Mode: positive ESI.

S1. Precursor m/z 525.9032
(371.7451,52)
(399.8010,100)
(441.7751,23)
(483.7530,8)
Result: Reads as inorganic or metal-containing ion. Observed at 2965 s.

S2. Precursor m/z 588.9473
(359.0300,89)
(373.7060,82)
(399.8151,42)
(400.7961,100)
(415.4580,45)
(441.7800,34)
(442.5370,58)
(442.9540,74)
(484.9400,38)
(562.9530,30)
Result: Reads as inorganic or metal-containing ion. Observed at 2967 s.

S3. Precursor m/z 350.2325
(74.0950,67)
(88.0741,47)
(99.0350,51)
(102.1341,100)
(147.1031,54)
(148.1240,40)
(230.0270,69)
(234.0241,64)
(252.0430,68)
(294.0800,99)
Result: Tentative composition C20H32NO4+. Some main peaks are unassigned, so the spectrum may be mixed. Observed at 2967 s.

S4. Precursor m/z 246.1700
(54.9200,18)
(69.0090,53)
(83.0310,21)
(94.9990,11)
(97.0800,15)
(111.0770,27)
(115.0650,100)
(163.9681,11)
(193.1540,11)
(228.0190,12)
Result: Tentative composition C12H24NO4+. Some main peaks are unassigned, so the spectrum may be mixed. Observed at 2965 s.

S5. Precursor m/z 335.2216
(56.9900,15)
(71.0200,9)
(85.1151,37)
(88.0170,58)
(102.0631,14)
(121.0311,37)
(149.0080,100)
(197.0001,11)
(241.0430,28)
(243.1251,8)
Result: Tentative composition C20H31O4+. Observed at 2967 s.

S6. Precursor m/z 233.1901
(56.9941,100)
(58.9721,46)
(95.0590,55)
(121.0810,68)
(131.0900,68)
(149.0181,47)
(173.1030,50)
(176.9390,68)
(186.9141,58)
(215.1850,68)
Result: No confident formula. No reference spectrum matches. Observed at 2965 s.

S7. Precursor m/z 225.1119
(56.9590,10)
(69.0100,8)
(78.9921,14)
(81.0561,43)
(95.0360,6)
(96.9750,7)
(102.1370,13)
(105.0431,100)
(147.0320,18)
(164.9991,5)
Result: The ion is C12H17O4+. A better scan would help confirm this. Observed at 2963 s.

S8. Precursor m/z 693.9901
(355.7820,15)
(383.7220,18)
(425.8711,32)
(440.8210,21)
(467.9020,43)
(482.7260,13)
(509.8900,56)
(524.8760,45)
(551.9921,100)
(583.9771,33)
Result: Reads as inorganic or metal-containing ion. Observed at 2966 s.

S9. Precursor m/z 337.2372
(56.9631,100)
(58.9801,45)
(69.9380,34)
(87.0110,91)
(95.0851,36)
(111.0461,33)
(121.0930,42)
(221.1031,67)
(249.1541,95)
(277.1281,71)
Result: The ion is C20H33O4+. Some main peaks are unassigned, so the spectrum may be mixed. Observed at 2966 s.

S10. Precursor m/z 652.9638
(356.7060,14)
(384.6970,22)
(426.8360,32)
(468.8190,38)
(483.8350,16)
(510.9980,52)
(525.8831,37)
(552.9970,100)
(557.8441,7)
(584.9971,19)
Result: Reads as inorganic or metal-containing ion. Observed at 2967 s.

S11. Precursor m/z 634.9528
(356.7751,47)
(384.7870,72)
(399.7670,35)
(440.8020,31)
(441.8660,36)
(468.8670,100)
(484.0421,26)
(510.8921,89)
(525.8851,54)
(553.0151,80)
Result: Reads as inorganic or metal-containing ion. Observed at 2963 s.

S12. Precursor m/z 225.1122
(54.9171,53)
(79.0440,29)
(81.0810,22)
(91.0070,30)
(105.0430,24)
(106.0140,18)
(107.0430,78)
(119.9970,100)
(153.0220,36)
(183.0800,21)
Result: The ion is C12H17O4+. A better scan would help confirm this. Some main peaks are unassigned, so the spectrum may be mixed. Observed at 2965 s.

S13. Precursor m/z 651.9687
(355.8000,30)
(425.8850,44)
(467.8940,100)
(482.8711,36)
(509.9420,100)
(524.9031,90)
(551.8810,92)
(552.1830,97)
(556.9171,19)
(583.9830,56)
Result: Reads as inorganic or metal-containing ion. Observed at 2965 s.

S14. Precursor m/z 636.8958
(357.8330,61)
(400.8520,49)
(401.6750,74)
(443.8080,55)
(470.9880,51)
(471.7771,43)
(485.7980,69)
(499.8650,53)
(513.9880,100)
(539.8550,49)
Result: Reads as inorganic or metal-containing ion. Observed at 2966 s.

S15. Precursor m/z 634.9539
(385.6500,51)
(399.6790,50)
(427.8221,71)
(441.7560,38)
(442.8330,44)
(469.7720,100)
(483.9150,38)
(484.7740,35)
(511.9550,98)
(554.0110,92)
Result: Reads as inorganic or metal-containing ion. Observed at 2965 s.

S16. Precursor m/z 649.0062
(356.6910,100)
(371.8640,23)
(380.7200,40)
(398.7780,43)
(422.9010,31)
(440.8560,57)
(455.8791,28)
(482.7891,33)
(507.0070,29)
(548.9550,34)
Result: Reads as inorganic or metal-containing ion. Observed at 2965 s.

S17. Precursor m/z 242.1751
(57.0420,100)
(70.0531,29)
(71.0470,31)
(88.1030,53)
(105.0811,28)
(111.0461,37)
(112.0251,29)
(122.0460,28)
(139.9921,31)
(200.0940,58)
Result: Tentative composition C13H24NO3+. Observed at 2965 s.

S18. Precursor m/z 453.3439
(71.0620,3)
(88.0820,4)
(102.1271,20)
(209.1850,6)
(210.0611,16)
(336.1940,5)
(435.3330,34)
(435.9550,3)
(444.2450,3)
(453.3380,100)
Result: Neutral losses: H2O to 435.3330. No confident formula. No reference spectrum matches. Observed at 2965 s.

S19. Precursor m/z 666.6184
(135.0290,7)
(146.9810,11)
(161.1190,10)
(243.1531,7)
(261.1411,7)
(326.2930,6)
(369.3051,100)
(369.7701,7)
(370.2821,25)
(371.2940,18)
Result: The ion is C45H80NO2+. A better scan would help confirm this. Observed at 2964 s.

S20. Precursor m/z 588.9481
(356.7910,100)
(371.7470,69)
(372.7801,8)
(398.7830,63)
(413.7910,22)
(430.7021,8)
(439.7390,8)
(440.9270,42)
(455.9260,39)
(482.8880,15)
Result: Reads as inorganic or metal-containing ion. Observed at 2965 s.

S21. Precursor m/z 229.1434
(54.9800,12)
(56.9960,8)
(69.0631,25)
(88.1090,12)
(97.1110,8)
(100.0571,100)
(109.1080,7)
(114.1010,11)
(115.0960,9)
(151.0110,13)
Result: Tentative composition C12H21O4+. Another ion of the same compound would help confirm this. Some main peaks are unassigned, so the spectrum may be mixed. Observed at 2965 s.

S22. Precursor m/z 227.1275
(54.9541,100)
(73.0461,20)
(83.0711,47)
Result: The ion is C12H19O4+. A better scan would help confirm this. Some main peaks are unassigned, so the spectrum may be mixed. Observed at 2967 s.

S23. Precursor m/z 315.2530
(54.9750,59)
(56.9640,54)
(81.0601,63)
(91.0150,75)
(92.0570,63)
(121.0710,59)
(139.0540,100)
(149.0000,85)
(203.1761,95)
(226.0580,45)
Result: Tentative composition C18H35O4+. Some main peaks are unassigned, so the spectrum may be mixed. Observed at 2965 s.

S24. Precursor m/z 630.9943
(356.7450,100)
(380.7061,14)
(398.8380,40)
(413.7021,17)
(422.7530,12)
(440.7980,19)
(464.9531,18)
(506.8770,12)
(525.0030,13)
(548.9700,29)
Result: Reads as inorganic or metal-containing ion. Observed at 2964 s.

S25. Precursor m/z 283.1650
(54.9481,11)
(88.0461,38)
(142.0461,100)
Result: Tentative composition C14H23N2O4+. A better scan would help confirm this. Some main peaks are unassigned, so the spectrum may be mixed. Observed at 2966 s.

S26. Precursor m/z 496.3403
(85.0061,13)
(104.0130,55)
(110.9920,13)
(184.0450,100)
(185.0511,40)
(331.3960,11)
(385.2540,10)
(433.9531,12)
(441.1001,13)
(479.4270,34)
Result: Tentative composition C24H51NO7P+. A better scan would help confirm this. Observed at 2966 s.

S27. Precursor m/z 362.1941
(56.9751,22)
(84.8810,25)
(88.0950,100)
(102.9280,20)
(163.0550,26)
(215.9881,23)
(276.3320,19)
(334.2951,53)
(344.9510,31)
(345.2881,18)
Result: Tentative composition C18H29NNaO5+. Another ion of the same compound would help confirm this. Observed at 2965 s.

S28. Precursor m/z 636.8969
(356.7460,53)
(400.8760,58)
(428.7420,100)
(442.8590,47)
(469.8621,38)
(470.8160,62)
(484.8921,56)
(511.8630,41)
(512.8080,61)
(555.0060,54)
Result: Reads as inorganic or metal-containing ion. Observed at 2964 s.

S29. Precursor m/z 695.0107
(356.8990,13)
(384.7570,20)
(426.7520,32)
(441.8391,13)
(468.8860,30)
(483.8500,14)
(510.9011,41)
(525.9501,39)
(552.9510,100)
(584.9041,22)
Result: Reads as inorganic or metal-containing ion. Observed at 2966 s.

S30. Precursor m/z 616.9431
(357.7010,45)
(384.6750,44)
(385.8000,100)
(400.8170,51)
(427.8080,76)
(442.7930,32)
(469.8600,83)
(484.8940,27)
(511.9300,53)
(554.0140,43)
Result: Reads as inorganic or metal-containing ion. Observed at 2965 s.

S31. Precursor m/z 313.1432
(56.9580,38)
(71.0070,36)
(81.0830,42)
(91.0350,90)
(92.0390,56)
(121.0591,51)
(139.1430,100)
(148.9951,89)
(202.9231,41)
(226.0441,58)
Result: No confident formula. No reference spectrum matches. Observed at 2967 s.

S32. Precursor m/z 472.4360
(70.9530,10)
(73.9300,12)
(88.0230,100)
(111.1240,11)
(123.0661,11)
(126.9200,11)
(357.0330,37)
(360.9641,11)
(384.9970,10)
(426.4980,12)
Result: Tentative composition C28H58NO4+. A better scan would help confirm this. Some main peaks are unassigned, so the spectrum may be mixed. Observed at 2966 s.

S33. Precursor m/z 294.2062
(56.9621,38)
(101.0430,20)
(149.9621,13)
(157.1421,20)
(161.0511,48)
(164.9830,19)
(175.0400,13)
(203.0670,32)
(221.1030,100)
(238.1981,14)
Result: Tentative composition C17H28NO3+. Some main peaks are unassigned, so the spectrum may be mixed. Observed at 2966 s.

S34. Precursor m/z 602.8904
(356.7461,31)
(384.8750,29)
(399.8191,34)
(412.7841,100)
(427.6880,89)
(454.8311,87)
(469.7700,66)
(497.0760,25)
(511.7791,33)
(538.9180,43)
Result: Reads as inorganic or metal-containing ion. Observed at 2965 s.

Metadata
Sample origin: Homo sapiens
Mass spectrometer: Orbitrap Eclipse
Method: MS/MS in quadrupole linear ion trap
Material: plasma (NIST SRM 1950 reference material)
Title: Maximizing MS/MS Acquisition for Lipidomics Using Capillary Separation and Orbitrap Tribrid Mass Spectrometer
Tags: lipidomics, nanoLC, tribrid instrument
MassIVE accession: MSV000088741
